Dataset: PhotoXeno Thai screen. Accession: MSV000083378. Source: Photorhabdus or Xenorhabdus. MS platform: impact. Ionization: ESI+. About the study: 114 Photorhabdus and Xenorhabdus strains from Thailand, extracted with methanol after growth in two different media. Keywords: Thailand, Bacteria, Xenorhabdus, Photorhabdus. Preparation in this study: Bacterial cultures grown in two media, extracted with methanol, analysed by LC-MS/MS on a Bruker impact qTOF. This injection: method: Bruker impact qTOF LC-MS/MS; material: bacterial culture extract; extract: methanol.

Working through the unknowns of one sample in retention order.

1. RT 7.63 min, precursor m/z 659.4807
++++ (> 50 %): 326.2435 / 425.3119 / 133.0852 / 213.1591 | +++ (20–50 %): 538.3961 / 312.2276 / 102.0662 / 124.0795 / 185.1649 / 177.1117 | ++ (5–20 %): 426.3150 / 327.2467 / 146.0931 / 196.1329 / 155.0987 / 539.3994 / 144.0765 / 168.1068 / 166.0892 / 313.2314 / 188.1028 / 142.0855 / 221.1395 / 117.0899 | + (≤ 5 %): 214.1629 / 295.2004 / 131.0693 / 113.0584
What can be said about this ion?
[M+H]+ of C36H62N6O5; a weak lead is Rhabdopeptide L, CNC(C(=O)NC(C(=O)NC(C(=O)N(C)C(C(=O)N(C)C(C(=O)NCCc1ccccc1)C(C)C)C(C)C)C(C)C)C(C)C)C(C)C or something close to it.
Peak assignments: m/z 213.1591 C11H21N2O2+ | m/z 196.1329 C11H18NO2+ | m/z 188.1028 C7H14N3O3+ | m/z 185.1649 C10H21N2O+ | m/z 144.0765 C5H10N3O2+ | m/z 142.0855 C7H12NO2+ | m/z 131.0693 C6H11O3+ | m/z 117.0899 C6H13O2+ | m/z 102.0662 C3H8N3O+
Possible structures for C36H62N6O5 [M+H]+ (probability): Rhabdopeptide N, CNC(C(=O)NC(C(=O)N(C)C(C(=O)NC(C(=O)N(C)C(C(=O)NCCc1ccccc1)C(C)C)C(C)C)C(C)C)C(C)C)C(C)C: 0.07 | Rhabdopeptide L, CNC(C(=O)NC(C(=O)NC(C(=O)N(C)C(C(=O)N(C)C(C(=O)NCCc1ccccc1)C(C)C)C(C)C)C(C)C)C(C)C)C(C)C: 0.04 | none of these: 0.89

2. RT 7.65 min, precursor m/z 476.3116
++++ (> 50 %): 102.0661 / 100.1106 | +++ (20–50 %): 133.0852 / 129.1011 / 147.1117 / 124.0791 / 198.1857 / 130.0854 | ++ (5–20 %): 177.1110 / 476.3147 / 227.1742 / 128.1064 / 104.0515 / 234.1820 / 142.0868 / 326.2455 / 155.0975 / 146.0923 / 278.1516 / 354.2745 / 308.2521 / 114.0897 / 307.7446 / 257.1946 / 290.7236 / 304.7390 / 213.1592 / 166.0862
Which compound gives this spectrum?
C23H46N3O5S+; most likely C23H45N3O5S as [M+H]+. No structure assigned. A better scan would help confirm this.
Peak assignments: m/z 476.3147 precursor | m/z 354.2745 C19H36N3O3+ | m/z 308.2521 C14H34N3O4+ | m/z 278.1516 C11H24N3O3S+ | m/z 257.1946 C15H29OS+ | m/z 227.1742 C12H23N2O2+ | m/z 213.1592 C11H21N2O2+ | m/z 198.1857 C12H24NO+ | m/z 166.0862 C9H12NO2+ | m/z 147.1117 C6H15N2O2+ | m/z 146.0923 C5H12N3O2+ | m/z 142.0868 C7H12NO2+ | m/z 130.0854 C6H12NO2+ | m/z 129.1011 C6H13N2O+ | m/z 128.1064 C7H14NO+ | m/z 114.0897 C6H12NO+ | m/z 104.0515 C4H10NS+ | m/z 102.0661 C3H8N3O+ | m/z 100.1106 C6H14N+
Possible structures for C23H45N3O5S [M+H]+ (probability): CCCCCCCCCC(O)CC(=O)NC(CCSC)C(=O)NC(CCCCN)C(=O)O (in silico): 0.19 | none of these: 0.81

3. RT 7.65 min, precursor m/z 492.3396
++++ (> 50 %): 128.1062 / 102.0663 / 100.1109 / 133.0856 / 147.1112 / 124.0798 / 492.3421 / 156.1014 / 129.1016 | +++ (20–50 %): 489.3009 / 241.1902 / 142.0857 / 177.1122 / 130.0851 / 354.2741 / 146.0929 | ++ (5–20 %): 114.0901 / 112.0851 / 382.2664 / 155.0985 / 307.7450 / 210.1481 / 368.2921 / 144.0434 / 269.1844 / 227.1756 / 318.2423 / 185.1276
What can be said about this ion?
Small ions: 100.1109 C6H14N+. Formula candidates: C27H46N3O5+ (score 0.15, explains 83%).

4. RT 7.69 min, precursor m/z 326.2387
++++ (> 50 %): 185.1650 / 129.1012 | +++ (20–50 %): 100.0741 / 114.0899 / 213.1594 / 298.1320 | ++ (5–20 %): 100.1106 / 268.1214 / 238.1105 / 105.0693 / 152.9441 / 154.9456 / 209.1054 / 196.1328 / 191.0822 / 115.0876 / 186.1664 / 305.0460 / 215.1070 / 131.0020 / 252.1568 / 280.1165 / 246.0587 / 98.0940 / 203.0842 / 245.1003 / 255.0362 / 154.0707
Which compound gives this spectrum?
Small ions: 115.0876 C5H11N2O+, 100.1106 C6H14N+, 98.0940 C6H12N+.

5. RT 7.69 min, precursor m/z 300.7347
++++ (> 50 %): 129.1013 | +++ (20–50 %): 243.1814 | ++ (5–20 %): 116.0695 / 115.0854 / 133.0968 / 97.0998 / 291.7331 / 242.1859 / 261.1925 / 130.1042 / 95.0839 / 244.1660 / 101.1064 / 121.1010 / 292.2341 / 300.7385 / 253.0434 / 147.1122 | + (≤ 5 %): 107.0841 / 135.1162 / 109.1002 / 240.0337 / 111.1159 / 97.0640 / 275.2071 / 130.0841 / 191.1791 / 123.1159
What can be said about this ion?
Small ions: 97.0998 C7H13+.

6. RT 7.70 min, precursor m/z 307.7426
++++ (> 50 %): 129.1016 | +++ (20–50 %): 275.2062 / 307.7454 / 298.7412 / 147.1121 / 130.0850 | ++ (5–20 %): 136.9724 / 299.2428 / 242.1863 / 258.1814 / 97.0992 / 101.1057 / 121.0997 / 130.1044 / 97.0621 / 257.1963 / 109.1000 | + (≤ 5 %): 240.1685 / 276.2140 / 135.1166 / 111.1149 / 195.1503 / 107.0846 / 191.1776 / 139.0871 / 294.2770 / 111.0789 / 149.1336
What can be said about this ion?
Small ions: 101.1057 C5H13N2+, 97.0992 C7H13+.

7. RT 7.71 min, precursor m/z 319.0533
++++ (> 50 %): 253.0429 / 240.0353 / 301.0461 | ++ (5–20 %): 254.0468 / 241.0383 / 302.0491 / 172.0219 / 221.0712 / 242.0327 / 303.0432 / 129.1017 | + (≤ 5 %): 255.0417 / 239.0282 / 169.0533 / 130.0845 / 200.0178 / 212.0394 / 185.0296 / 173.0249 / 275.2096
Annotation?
Formula candidates: C9H16N2NaO7S+ (score 0.34, explains 94%).

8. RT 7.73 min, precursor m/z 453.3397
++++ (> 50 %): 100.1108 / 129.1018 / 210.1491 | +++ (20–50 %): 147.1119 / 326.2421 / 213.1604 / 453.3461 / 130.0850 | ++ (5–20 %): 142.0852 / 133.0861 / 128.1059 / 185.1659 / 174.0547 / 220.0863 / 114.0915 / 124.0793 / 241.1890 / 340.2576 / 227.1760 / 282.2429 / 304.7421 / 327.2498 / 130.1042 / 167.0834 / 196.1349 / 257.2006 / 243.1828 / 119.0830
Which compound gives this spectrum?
Ion formula probably C24H45N4O4+.
Peak assignments: m/z 453.3461 precursor | m/z 327.2498 C19H35O4+ | m/z 282.2429 C17H32NO2+ | m/z 241.1890 C13H25N2O2+ | m/z 210.1491 C12H20NO2+ | m/z 185.1659 C10H21N2O+ | m/z 174.0547 C10H8NO2+ | m/z 167.0834 C13H11+ | m/z 147.1119 C6H15N2O2+ | m/z 142.0852 C7H12NO2+ | m/z 130.0850 C6H12NO2+ | m/z 129.1018 C6H13N2O+ | m/z 128.1059 C7H14NO+ | m/z 119.0830 C9H11+ | m/z 114.0915 C6H12NO+ | m/z 100.1108 C6H14N+
